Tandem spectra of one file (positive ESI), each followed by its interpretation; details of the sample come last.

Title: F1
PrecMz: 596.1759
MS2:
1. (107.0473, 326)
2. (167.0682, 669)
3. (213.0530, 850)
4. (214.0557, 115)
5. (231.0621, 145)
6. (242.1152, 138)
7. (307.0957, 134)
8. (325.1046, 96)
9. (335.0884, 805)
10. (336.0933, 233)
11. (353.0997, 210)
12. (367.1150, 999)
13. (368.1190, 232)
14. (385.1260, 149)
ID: Formula candidates: C30H30NO12+ (100% of fragment height). Elutes at 4.9 min.

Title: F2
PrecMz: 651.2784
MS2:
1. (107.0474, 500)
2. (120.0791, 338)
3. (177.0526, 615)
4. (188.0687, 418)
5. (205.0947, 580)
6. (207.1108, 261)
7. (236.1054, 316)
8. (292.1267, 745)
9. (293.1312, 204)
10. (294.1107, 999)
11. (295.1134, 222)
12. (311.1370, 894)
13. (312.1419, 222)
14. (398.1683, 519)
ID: Unknown. Elutes at 4.8 min.

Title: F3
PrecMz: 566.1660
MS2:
1. (107.0480, 417) = C7H7O+
2. (137.0578, 785) = C8H9O2+
3. (161.0571, 146)
4. (177.0534, 111) = C10H9O3+
5. (213.0524, 362)
6. (277.0845, 275) = C18H13O3+
7. (305.0784, 663)
8. (306.0827, 157)
9. (320.1623, 177) = C21H22NO2+
10. (323.0896, 468)
11. (324.0959, 140)
12. (337.1046, 999)
13. (338.1076, 259)
14. (355.1165, 117)
ID: Likely formula C30H29N3O6 ([M+K]+, ion C30H29KN3O6+). This ion alone may not settle the call. Confidence 0.72. Elutes at 4.8 min.

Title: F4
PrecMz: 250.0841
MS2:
1. (167.0805, 53)
2. (194.0956, 382) = C14H12N+ (loss of C2O2)
3. (203.0712, 53)
4. (204.0794, 579) = C15H10N+ (loss of CH2O2)
5. (205.0632, 69) = C15H9O+ (loss of CH3NO)
6. (205.0850, 142)
7. (207.0663, 106)
8. (221.0826, 95)
9. (222.0894, 942) = C15H12NO+ (loss of CO)
10. (223.0930, 121)
11. (232.0735, 999) = C16H10NO+ (loss of H2O)
12. (233.0796, 394)
13. (234.0840, 64)
14. (250.0847, 379) = C16H12NO2+ precursor
ID: Likely formula C16H11NO2 ([M+H]+, ion C16H12NO2+). Confidence 0.87. Elutes at 5.6 min.

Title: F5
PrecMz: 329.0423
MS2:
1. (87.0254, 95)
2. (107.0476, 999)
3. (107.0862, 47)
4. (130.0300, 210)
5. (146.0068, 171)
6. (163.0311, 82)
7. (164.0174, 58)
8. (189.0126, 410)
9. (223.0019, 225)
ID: Formula candidates: C12H13N2O7S+ (95% of fragment height). If right, neutral C12H12N2O7S, [M+H]+. Assuming C12H13N2O7S+: peaks explained: 223.0019 C5H7N2O6S+, 189.0126 C5H5N2O6+, 164.0174 C4H6NO6+, 163.0311 C8H7N2S+, 146.0068 C4H4NO5+, 130.0300 C5H8NOS+, 107.0476 C7H7O+, 87.0254 C4H7S+. Elutes at 5.7 min.

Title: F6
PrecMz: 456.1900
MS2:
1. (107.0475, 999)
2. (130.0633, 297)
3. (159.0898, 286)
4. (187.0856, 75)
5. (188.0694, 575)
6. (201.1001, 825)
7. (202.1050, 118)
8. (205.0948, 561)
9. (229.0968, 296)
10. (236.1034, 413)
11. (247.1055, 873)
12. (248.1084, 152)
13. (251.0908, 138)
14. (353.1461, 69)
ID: Formula candidates: C27H26N3O4+ (93% of fragment height). Elutes at 5.0 min.

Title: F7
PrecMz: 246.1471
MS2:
1. (134.0570, 108)
2. (144.0428, 86) = C9H6NO+ (loss of C6H14O)
3. (148.0750, 91) = C9H10NO+ (loss of C6H10O)
4. (158.0938, 135)
5. (162.0541, 252) = C9H8NO2+ (loss of C6H12)
6. (174.0896, 999) = C11H12NO+ (loss of C4H8O)
7. (175.0954, 96)
8. (176.0698, 80) = C10H10NO2+ (loss of C5H10)
9. (188.1076, 98)
10. (200.1053, 171) = C13H14NO+ (loss of C2H6O)
11. (202.1215, 903) = C13H16NO+ (loss of C2H4O)
12. (203.1236, 85)
13. (218.1522, 102) = C14H20NO+ (loss of CO)
14. (228.1378, 117) = C15H18NO+ (loss of H2O)
ID: Likely formula C15H19NO2 ([M+H]+, ion C15H20NO2+). Confidence 0.81. Elutes at 6.1 min.

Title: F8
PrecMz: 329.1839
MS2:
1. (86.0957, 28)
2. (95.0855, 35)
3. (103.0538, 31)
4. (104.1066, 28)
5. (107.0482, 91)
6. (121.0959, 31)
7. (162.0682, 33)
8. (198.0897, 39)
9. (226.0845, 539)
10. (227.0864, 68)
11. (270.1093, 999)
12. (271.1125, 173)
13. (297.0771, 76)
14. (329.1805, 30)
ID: Formula candidates: C19H25N2O3+ (71% of fragment height). Losses from the precursor: C3H9N to 270.1093. Elutes at 4.9 min.

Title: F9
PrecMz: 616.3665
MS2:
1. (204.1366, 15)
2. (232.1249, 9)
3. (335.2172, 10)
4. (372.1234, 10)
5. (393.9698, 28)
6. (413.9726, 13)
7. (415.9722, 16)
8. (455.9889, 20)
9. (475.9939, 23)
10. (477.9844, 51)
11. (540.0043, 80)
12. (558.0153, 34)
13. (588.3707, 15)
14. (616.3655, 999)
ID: Ion formula C30H51N5NaO7+; adduct and structure open. This ion alone may not settle the call. Elutes at 6.1 min.

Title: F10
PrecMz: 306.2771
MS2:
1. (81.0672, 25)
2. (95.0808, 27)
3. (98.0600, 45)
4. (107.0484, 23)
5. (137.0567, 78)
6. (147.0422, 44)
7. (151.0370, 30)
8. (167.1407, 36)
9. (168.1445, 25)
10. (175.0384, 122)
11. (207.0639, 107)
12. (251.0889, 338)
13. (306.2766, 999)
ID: Ion formula C20H36NO+; adduct and structure open. This scan alone may not settle the call. Elutes at 6.5 min.

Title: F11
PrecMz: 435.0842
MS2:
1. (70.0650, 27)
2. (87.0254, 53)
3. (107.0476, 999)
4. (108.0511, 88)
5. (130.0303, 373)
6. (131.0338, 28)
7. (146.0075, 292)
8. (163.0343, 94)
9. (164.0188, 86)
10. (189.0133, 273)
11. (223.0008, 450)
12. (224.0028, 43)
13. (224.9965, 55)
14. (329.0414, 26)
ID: Formula candidates: C19H19N2O8S+ (96% of fragment height). Elutes at 5.7 min.

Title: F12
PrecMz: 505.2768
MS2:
1. (107.0493, 12)
2. (117.0320, 33)
3. (145.0268, 281) = C9H5O2+
4. (146.0304, 30)
5. (149.0582, 26)
6. (177.0530, 999) = C10H9O3+
7. (178.0565, 113)
8. (179.0565, 10)
ID: Ion formula probably C28H41O8+. Confidence 0.73. Elutes at 5.2 min.

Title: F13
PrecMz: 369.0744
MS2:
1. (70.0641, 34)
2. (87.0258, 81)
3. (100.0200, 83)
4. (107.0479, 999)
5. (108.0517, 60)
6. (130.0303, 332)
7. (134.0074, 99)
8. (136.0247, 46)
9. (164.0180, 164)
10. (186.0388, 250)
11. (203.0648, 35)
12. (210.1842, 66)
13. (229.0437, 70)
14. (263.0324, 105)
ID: Formula candidates: C15H17N2O7S+ (93% of fragment height). Elutes at 5.8 min.

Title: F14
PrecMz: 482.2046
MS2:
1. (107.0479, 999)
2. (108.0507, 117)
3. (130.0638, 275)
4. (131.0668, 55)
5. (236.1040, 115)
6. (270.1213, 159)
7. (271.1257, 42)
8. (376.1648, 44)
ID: Formula candidates: C29H28N3O4+ (83% of fragment height). Small ions: 130.0638 C9H8N+. Commonly read as 130.0638 (indole methylene), though other structures fit. Elutes at 6.2 min.

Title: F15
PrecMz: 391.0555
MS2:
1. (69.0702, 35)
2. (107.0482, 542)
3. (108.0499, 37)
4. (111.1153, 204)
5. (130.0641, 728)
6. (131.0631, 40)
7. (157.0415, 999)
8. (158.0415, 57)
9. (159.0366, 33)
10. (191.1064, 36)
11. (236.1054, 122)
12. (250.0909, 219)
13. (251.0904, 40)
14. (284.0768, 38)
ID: Small ions: 130.0641 C9H8N+, 111.1153 C8H15+. Commonly read as 130.0641 (indole methylene), though other structures fit. Elutes at 5.9 min.

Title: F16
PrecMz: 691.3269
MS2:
1. (107.0485, 20) = C7H7O+
2. (177.0526, 22) = C10H9O3+
3. (220.0719, 52)
4. (221.0733, 10)
5. (236.1085, 12)
6. (279.1450, 179)
7. (280.1487, 26)
8. (527.2607, 12)
9. (528.2654, 14)
10. (529.2753, 200)
11. (530.2772, 81)
12. (531.2953, 14)
13. (689.3131, 106)
14. (691.3267, 999) = C34H52NaO13+ precursor
ID: Ion formula probably C34H52NaO13+. Confidence 0.59. Elutes at 5.4 min.

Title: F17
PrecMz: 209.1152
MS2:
1. (110.0360, 117)
2. (119.0484, 68) = C8H7O+ (loss of C4H10O2)
3. (125.0577, 346) = C7H9O2+ (loss of C5H8O)
4. (131.0468, 114)
5. (147.0406, 135)
6. (151.0379, 69) = C8H7O3+ (loss of C4H10)
7. (151.0752, 135) = C9H11O2+ (loss of C3H6O)
8. (153.0537, 999) = C8H9O3+ (loss of C4H8)
9. (154.0567, 76)
10. (163.0725, 98)
11. (168.0765, 395)
12. (179.0673, 159)
13. (194.0674, 61)
14. (194.0922, 117)
ID: Ion formula C12H17O3+; adduct and structure open. Class: Phenol ethers. Confidence 1.00. Elutes at 5.8 min.

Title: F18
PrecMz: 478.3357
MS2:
1. (107.0488, 227) = C7H7O+
2. (206.1012, 999) = C8H16NO5+
3. (221.0754, 115)
4. (280.0960, 206)
5. (281.0980, 109)
6. (292.0950, 132)
7. (322.2739, 99)
8. (340.2833, 174) = C20H38NO3+ (loss of C4H10O5)
9. (386.1303, 121)
10. (424.3005, 177)
11. (442.3184, 234)
12. (460.3264, 565) = C24H46NO7+ (loss of H2O)
13. (461.3256, 174)
14. (478.3344, 258) = C24H48NO8+ precursor
ID: Ion formula probably C24H48NO8+. Confidence 0.83. Elutes at 6.1 min.

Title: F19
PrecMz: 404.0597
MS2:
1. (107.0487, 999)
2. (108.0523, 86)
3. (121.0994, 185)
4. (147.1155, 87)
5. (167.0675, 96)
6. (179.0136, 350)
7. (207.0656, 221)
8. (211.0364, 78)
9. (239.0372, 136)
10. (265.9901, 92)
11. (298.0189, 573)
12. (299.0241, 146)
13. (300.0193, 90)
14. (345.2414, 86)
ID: Formula candidates: C16H14ClF3N3O4+ (96% of fragment height). Small ions: 147.1155 C11H15+. Elutes at 6.2 min.

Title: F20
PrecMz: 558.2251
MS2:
1. (107.0478, 999) = C7H7O+
2. (108.0515, 80)
3. (240.0998, 571) = C15H14NO2+
4. (241.1036, 110)
5. (252.1001, 293) = C16H14NO2+
6. (253.1041, 60)
7. (264.0992, 149) = C17H14NO2+
8. (346.1422, 674) = C22H20NO3+
9. (347.1440, 187)
10. (358.1407, 133) = C23H20NO3+
11. (359.1444, 35)
12. (450.1700, 49) = C29H24NO4+ (loss of C7H8O)
13. (451.1763, 57)
14. (452.1833, 75) = C29H26NO4+ (loss of C7H6O)
ID: Likely formula C36H31NO5 ([M+H]+, ion C36H32NO5+). Confidence 0.85. Elutes at 5.4 min.
Ranked candidates for C36H31NO5 [M+H]+: O=C1c2ccccc2N(Cc2ccccc2O)C1(Cc1ccccc1O)Cc1cc(Cc2ccccc2O)ccc1O 12%; O=C1c2ccccc2N(Cc2ccccc2O)C1(Cc1ccccc1O)Cc1cc(O)ccc1Cc1ccccc1O 12%; Oc1ccccc1Cc1cc2c(Cc3ccccc3O)c(Cc3ccccc3O)n(Cc3ccccc3O)c2cc1O (in silico) 4%; other 72%

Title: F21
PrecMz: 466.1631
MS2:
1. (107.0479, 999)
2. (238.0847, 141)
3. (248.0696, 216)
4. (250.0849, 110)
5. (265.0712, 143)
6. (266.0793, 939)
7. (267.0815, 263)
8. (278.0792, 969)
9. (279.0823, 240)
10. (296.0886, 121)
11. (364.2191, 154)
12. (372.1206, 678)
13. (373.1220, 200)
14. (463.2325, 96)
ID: Formula candidates: C21H28N3O7S+ (87% of fragment height). Elutes at 5.3 min.

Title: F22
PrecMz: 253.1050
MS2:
1. (91.0535, 213) = C7H7+ (loss of C6H10O5)
2. (118.0394, 66)
3. (119.0479, 640) = C8H7O+ (loss of C5H10O4)
4. (132.0161, 63)
5. (146.0332, 79)
6. (147.0423, 999) = C9H7O2+ (loss of C4H10O3)
7. (149.0200, 83)
8. (157.0370, 65)
9. (164.0453, 149)
10. (175.0368, 884) = C10H7O3+ (loss of C3H10O2)
11. (176.0419, 75)
12. (179.0692, 185) = C10H11O3+ (loss of C3H6O2)
13. (192.0396, 398)
14. (207.0629, 532) = C11H11O4+ (loss of C2H6O)
ID: Tentatively ethyl (E)-3-(4-hydroxy-3,5-dimethoxyphenyl)prop-2-enoate, CCOC(=O)C=Cc1cc(OC)c(O)c(OC)c1 (C13H16O5, [M+H]+). Class: Cinnamic acids and derivatives. Confidence 0.62. Elutes at 5.2 min.
Ranked candidates for C13H16O5 [M+H]+: ethyl (E)-3-(4-hydroxy-3,5-dimethoxyphenyl)prop-2-enoate, CCOC(=O)C=Cc1cc(OC)c(O)c(OC)c1 62%; other 38%

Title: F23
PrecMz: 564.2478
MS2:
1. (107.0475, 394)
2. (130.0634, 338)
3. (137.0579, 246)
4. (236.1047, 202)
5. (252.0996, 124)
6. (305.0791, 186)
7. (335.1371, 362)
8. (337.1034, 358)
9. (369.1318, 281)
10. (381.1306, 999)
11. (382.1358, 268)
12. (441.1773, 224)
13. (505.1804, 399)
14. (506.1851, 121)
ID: Ion formula probably C27H40NaO11+. The selected precursor is its M+1 isotope peak. Elutes at 4.9 min.

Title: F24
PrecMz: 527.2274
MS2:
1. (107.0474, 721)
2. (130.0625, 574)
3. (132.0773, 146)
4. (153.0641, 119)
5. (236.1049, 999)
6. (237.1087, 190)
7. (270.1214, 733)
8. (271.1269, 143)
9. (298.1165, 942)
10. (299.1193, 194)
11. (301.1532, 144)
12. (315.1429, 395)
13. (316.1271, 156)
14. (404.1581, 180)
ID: Unknown. Elutes at 4.9 min.

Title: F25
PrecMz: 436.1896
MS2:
1. (105.0388, 23)
2. (107.0479, 999) = C7H7O+
3. (108.0530, 117)
4. (118.0625, 50)
5. (224.1059, 245) = C15H14NO+
6. (225.1078, 33)
7. (330.1432, 40)
ID: Likely formula C29H25NO3 ([M+H]+, ion C29H26NO3+). Class: Indoles and derivatives. Confidence 0.70. Elutes at 6.2 min.
Ranked candidates for C29H25NO3 [M+H]+: Oc1ccccc1Cc1c(Cc2ccccc2O)n(Cc2ccccc2O)c2ccccc12 46%; other 54%

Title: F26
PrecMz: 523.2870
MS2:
1. (107.0471, 52) = C7H7O+
2. (117.0320, 30)
3. (123.0786, 29)
4. (133.0979, 35)
5. (135.1135, 42)
6. (145.0270, 194) = C9H5O2+
7. (146.0284, 25)
8. (147.1151, 33)
9. (149.0590, 40) = C9H9O2+
10. (177.0527, 999) = C10H9O3+
11. (178.0552, 119)
12. (207.0633, 64) = C11H11O4+
13. (275.1984, 59) = C18H27O2+
14. (293.2093, 42) = C18H29O3+
ID: Ion formula probably C28H43O9+. Confidence 0.59. Elutes at 5.2 min.

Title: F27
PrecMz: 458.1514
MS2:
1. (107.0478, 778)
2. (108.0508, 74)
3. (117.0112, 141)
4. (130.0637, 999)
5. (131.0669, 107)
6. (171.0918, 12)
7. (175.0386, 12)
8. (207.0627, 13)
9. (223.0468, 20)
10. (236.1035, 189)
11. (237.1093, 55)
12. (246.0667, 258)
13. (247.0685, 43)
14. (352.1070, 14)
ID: Formula candidates: C26H24N3O3S+ (90% of fragment height). Elutes at 5.6 min.

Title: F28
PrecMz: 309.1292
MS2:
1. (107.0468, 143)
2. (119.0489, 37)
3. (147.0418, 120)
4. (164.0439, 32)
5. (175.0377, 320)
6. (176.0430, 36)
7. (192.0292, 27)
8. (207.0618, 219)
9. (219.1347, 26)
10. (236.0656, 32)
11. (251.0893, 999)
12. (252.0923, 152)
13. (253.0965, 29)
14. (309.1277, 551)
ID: Ion formula probably C14H22NaO6+. This ion alone may not settle the call. Elutes at 5.7 min.

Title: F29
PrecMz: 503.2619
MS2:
1. (107.0474, 98) = C7H7O+
2. (117.0328, 20)
3. (145.0266, 281) = C9H5O2+
4. (146.0320, 38)
5. (146.0573, 17)
6. (149.0571, 29)
7. (174.0368, 16)
8. (177.0528, 999) = C10H9O3+
9. (178.0560, 116)
10. (200.1051, 46)
11. (234.0888, 31)
12. (236.1043, 24)
13. (252.0971, 29)
14. (280.0949, 33)
ID: Ion formula probably C28H39O8+. Confidence 0.69. Elutes at 5.1 min.

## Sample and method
Source given for the study: food metagenome
Acquired on: maXis
Study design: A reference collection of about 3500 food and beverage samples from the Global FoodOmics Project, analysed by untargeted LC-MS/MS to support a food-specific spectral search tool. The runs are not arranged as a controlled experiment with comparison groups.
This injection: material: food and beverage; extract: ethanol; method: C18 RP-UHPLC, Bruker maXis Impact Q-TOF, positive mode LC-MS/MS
Title: Global Foodomics dataset 3500
